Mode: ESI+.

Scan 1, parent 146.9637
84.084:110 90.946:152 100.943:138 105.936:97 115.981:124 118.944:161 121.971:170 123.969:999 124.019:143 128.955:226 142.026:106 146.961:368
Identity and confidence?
Likely inorganic or metal-containing ion. A better scan would help confirm this. Confidence 0.53. Observed at 6.7 min.

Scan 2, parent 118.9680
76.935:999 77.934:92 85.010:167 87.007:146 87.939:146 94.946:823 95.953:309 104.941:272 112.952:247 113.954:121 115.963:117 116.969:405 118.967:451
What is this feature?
Likely inorganic or metal-containing ion. Confidence 0.80. Observed at 6.3 min.

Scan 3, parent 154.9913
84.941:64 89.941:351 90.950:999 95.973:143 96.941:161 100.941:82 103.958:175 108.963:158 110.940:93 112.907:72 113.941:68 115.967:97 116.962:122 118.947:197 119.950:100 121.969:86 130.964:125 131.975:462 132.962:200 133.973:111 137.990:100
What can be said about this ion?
Likely inorganic or metal-containing ion. A better scan would help confirm this. Confidence 0.75. Observed at 6.4 min.

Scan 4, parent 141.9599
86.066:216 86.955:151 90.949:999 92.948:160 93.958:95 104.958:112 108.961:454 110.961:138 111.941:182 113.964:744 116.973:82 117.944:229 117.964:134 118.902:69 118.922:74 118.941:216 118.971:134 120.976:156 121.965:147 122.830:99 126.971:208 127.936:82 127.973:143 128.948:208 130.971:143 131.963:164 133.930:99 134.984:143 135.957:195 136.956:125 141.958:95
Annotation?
Likely inorganic or metal-containing ion. A better scan would help confirm this. Confidence 0.73. Observed at 6.5 min.

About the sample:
Source: Mus musculus
Acquired on: maXis
Material: heart tissue
Health: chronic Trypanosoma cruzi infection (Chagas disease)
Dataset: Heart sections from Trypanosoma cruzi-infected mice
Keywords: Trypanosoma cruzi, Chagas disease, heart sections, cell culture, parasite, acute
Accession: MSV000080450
